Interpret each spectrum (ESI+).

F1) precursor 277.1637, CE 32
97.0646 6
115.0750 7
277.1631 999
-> Likely formula C12H22N4O2 ([M+Na]+, ion C12H22N4NaO2+). Another ion of the same compound would help confirm this. Observed at 1.4 min.
Assigned peaks: 277.1631 precursor; 115.0750 C6H11O2+; 97.0646 C6H9O+

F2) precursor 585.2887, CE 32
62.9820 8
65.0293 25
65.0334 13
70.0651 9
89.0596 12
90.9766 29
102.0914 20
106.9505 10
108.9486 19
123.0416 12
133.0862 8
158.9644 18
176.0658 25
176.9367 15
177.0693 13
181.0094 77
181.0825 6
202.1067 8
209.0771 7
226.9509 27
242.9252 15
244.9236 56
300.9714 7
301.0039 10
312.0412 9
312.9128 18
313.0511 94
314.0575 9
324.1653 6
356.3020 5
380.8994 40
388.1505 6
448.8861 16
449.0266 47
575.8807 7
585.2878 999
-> Composition C24H50KO13+; not identified further. Another ion of the same compound would help confirm this. Observed at 1.4 min.

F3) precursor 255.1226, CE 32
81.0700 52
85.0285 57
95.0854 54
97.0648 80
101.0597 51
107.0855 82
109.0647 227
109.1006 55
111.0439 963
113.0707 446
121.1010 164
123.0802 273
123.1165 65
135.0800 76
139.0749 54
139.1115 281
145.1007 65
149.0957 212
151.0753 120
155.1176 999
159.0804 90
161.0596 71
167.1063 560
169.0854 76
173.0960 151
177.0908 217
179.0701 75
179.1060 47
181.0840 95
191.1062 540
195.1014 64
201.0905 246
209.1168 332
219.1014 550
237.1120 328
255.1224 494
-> Likely formula C13H18O5 ([M+H]+, ion C13H19O5+). Observed at 1.5 min.
Assigned peaks: 255.1224 precursor; 237.1120 C13H17O4+; 219.1014 C13H15O3+; 209.1168 C12H17O3+; 201.0905 C13H13O2+; 195.1014 C11H15O3+; 191.1062 C12H15O2+; 179.1060 C11H15O2+; 179.0701 C10H11O3+; 177.0908 C11H13O2+; 173.0960 C12H13O+; 169.0854 C9H13O3+; 167.1063 C10H15O2+; 161.0596 C10H9O2+; 159.0804 C11H11O+; 151.0753 C9H11O2+; 149.0957 C10H13O+; 145.1007 C11H13+; 139.1115 C9H15O+; 139.0749 C8H11O2+; 135.0800 C9H11O+; 111.0439 C6H7O2+; 109.1006 C8H13+; 109.0647 C7H9O+; 107.0855 C8H11+; 101.0597 C5H9O2+; 97.0648 C6H9O+; 95.0854 C7H11+; 85.0285 C4H5O2+; 81.0700 C6H9+
Possible structures for C13H18O5 [M+H]+ (probability): CC(=O)C(CC(=O)O)C1=C(O)CC(C)(C)CC1=O: 0.12; none of these: 0.88

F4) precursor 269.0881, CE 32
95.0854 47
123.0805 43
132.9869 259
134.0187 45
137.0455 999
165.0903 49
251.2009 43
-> Tentative composition C10H13N4O5+. The spectrum may be mixed. Observed at 1.4 min.
Assigned peaks: 137.0455 C5H5N4O+; 132.9869 C2HN2O5+; 95.0854 C7H11+
Possible structures for C10H12N4O5 [M+H]+ (probability): Allopurinol riboside, OCC1OC(n2ncc3c(O)ncnc32)C(O)C1O: 0.18; Inosine, O=c1nc[nH]c2c1ncn2C1OC(CO)C(O)C1O: 0.11; none of these: 0.71

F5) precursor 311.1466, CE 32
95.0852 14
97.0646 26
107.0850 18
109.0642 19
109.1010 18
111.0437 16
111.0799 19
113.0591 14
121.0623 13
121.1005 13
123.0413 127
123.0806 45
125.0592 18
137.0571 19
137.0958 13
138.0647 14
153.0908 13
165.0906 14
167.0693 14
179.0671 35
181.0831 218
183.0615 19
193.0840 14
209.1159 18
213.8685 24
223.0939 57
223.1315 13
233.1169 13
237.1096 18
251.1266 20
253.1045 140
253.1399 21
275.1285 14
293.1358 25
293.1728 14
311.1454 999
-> Tentative composition C14H24NaO6+. The spectrum may be mixed. Observed at 1.5 min.
Assigned peaks: 311.1454 precursor; 293.1358 C14H22NaO5+; 253.1399 C12H22NaO4+; 253.1045 C11H18NaO5+; 237.1096 C11H18NaO4+; 233.1169 C14H17O3+; 223.0939 C10H16NaO4+; 209.1159 C12H17O3+; 193.0840 C9H14NaO3+; 183.0615 C7H12NaO4+; 181.0831 C8H14NaO3+; 179.0671 C8H12NaO3+; 167.0693 C9H11O3+; 165.0906 C10H13O2+; 153.0908 C9H13O2+; 137.0958 C9H13O+; 137.0571 C6H10NaO2+; 125.0592 C7H9O2+; 123.0413 C5H8NaO2+; 121.0623 C6H10NaO+; 113.0591 C6H9O2+; 111.0799 C7H11O+; 111.0437 C6H7O2+; 109.1010 C8H13+; 109.0642 C7H9O+; 107.0850 C8H11+; 97.0646 C6H9O+; 95.0852 C7H11+

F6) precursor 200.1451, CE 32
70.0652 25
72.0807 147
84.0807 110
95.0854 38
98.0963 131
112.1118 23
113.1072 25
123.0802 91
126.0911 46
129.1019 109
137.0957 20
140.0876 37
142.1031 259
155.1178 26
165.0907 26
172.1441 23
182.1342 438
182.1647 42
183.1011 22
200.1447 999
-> Mass differences fit H2O to 182.1342. By mass alone: 112.1118 C7H14N+, 98.0963 C6H12N+, 95.0854 C7H11+, 84.0807 C5H10N+, 72.0807 C4H10N+, 70.0652 C4H8N+. Often a marker: 84.0807 (lysine or pipecolate immonium); isomers are possible. Formula: undetermined. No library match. Observed at 1.4 min.

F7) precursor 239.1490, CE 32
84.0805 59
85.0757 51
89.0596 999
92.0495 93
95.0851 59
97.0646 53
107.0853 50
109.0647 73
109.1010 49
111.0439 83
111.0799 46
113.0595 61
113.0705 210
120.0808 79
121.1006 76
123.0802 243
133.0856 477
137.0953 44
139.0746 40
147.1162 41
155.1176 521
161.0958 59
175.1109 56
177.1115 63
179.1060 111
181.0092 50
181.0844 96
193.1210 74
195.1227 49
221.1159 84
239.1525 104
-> Tentatively pentaethylene glycol, OCCOCCOCCOCCOCCO (C10H22O6, [M+H]+). The spectrum may be mixed. Observed at 1.4 min.
Assigned peaks: 195.1227 C8H19O5+; 177.1115 C8H17O4+; 139.0746 C8H11O2+; 137.0953 C9H13O+; 133.0856 C6H13O3+; 113.0595 C6H9O2+; 111.0799 C7H11O+; 111.0439 C6H7O2+; 109.1010 C8H13+; 109.0647 C7H9O+; 107.0853 C8H11+; 97.0646 C6H9O+; 95.0851 C7H11+; 89.0596 C4H9O2+
Possible structures for C10H22O6 [M+H]+ (probability): pentaethylene glycol, OCCOCCOCCOCCOCCO: 0.57; none of these: 0.43

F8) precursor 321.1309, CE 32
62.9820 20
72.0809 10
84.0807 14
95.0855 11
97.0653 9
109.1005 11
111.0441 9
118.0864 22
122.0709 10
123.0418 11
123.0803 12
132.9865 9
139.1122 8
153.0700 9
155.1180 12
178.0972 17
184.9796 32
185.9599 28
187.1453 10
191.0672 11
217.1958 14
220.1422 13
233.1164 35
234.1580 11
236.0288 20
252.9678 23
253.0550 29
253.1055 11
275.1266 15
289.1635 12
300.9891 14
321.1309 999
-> By mass alone: 155.1180 C8H15N2O+, 139.1122 C9H15O+, 118.0864 C5H12NO2+, 109.1005 C8H13+, 97.0653 C6H9O+, 95.0855 C7H11+, 84.0807 C5H10N+, 72.0809 C4H10N+. Often a marker: 84.0807 (lysine or pipecolate immonium); isomers are possible. Formula: undetermined. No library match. Observed at 1.3 min.

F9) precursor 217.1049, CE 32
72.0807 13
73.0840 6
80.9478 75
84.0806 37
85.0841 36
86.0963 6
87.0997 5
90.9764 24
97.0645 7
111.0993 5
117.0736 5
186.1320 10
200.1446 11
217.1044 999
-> By mass alone: 86.0963 C5H12N+, 84.0806 C5H10N+, 72.0807 C4H10N+. Often a marker: 84.0806 (lysine or pipecolate immonium); isomers are possible. Formula: undetermined. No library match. Observed at 1.4 min.

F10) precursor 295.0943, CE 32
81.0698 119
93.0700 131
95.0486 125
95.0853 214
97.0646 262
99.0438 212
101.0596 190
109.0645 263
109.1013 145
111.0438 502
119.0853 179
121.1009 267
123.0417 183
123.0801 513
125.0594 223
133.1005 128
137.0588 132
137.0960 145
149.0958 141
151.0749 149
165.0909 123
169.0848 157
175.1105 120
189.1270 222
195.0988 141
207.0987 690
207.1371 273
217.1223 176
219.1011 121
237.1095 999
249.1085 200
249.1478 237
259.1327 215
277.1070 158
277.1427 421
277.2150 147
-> Likely formula C13H20O5 ([M+K]+, ion C13H20KO5+). Another ion of the same compound would help confirm this. The spectrum may be mixed. Observed at 1.5 min.
Assigned peaks: 219.1011 C13H15O3+; 175.1105 C12H15O+; 169.0848 C9H13O3+; 165.0909 C10H13O2+; 151.0749 C9H11O2+; 149.0958 C10H13O+; 137.0960 C9H13O+; 137.0588 C8H9O2+; 133.1005 C10H13+; 125.0594 C7H9O2+; 119.0853 C9H11+; 111.0438 C6H7O2+; 109.1013 C8H13+; 109.0645 C7H9O+; 101.0596 C5H9O2+; 99.0438 C5H7O2+; 97.0646 C6H9O+; 95.0853 C7H11+; 95.0486 C6H7O+; 93.0700 C7H9+; 81.0698 C6H9+

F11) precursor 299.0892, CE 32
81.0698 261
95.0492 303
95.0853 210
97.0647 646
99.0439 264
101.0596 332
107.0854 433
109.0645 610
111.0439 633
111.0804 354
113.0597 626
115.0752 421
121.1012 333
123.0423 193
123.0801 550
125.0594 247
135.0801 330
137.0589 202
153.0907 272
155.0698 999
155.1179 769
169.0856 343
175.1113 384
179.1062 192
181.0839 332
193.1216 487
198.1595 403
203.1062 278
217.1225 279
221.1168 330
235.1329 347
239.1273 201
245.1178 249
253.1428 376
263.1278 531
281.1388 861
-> By mass alone: 107.0854 C8H11+, 95.0853 C7H11+, 81.0698 C6H9+. Formula: undetermined. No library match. The spectrum may be mixed. Observed at 1.5 min.

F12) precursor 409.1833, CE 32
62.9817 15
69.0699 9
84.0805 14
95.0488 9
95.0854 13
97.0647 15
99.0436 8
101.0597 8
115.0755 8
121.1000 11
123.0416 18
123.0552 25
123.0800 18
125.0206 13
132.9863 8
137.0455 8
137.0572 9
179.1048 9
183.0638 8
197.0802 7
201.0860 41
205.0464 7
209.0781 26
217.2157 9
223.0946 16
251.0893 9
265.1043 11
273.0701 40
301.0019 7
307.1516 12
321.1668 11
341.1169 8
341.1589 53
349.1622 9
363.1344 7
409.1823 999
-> Mass differences fit C2H4O2 to 349.1622. By mass alone: 115.0755 C6H11O2+, 95.0854 C7H11+, 84.0805 C5H10N+, 69.0699 C5H9+. Often a marker: 84.0805 (lysine or pipecolate immonium); isomers are possible. Formula: undetermined. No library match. Observed at 1.4 min.

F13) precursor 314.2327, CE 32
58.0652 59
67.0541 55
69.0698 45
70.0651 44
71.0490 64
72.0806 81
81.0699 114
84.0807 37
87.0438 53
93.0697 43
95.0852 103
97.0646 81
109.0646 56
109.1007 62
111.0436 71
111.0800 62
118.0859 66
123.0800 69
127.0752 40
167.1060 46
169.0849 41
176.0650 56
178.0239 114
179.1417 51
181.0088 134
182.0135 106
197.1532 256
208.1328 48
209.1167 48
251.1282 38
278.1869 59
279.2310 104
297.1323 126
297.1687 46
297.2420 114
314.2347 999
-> By mass alone: 118.0859 C5H12NO2+, 109.1007 C8H13+, 95.0852 C7H11+, 93.0697 C7H9+, 87.0438 C4H7O2+, 84.0807 C5H10N+, 81.0699 C6H9+, 72.0806 C4H10N+, 70.0651 C4H8N+, 69.0698 C5H9+, 67.0541 C5H7+, 58.0652 C3H8N+. Often a marker: 70.0651 (proline immonium); isomers are possible. Formula: undetermined. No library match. The spectrum may be mixed. Observed at 1.3 min.

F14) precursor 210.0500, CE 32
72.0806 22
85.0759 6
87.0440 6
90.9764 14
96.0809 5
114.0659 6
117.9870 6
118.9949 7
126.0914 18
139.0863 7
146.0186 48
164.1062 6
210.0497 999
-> By mass alone: 87.0440 C4H7O2+, 85.0759 C4H9N2+. Formula: undetermined. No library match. Observed at 1.3 min.

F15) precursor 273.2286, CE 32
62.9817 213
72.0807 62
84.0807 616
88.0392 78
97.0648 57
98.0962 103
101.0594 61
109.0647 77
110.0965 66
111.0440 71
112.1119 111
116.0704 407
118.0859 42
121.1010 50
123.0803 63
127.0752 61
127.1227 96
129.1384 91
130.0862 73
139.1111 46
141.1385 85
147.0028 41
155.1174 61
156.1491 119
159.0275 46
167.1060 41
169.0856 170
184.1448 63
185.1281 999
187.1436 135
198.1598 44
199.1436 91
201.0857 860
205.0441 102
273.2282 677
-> Likely formula C13H28N4O2 ([M+H]+, ion C13H29N4O2+). The spectrum may be mixed. Observed at 1.4 min.
Assigned peaks: 273.2282 precursor; 199.1436 C10H19N2O2+; 198.1598 C10H20N3O+; 187.1436 C9H19N2O2+; 185.1281 C9H17N2O2+; 184.1448 C9H18N3O+; 156.1491 C8H18N3+; 155.1174 C8H15N2O+; 141.1385 C8H17N2+; 139.1111 C9H15O+; 130.0862 C6H12NO2+; 129.1384 C7H17N2+; 127.1227 C7H15N2+; 127.0752 C7H11O2+; 118.0859 C5H12NO2+; 116.0704 C5H10NO2+; 112.1119 C7H14N+; 111.0440 C6H7O2+; 110.0965 C7H12N+; 109.0647 C7H9O+; 101.0594 C5H9O2+; 98.0962 C6H12N+; 97.0648 C6H9O+; 88.0392 C3H6NO2+; 84.0807 C5H10N+; 72.0807 C4H10N+

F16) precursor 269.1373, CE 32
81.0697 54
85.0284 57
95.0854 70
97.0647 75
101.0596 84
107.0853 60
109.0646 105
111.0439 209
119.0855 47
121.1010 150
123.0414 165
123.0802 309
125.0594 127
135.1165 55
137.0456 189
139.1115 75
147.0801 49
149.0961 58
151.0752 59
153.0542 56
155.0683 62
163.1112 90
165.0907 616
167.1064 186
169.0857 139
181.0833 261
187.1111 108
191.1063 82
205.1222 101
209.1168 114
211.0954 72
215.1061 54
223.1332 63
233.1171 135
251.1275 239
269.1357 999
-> Mass differences fit H2O to 251.1275, C2H4O2 to 209.1168. By mass alone: 135.1165 C10H15+, 119.0855 C9H11+, 107.0853 C8H11+, 95.0854 C7H11+, 85.0284 C4H5O2+, 81.0697 C6H9+. Formula: undetermined. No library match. Observed at 1.5 min.

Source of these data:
Organism: Mus musculus
Mass spectrometer: Thermo Q Exactive HF hybrid Orbitrap
Run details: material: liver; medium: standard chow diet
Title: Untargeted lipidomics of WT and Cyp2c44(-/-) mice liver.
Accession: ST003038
